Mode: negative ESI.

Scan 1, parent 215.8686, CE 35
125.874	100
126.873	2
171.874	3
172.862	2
Reads as inorganic or metal-containing ion.
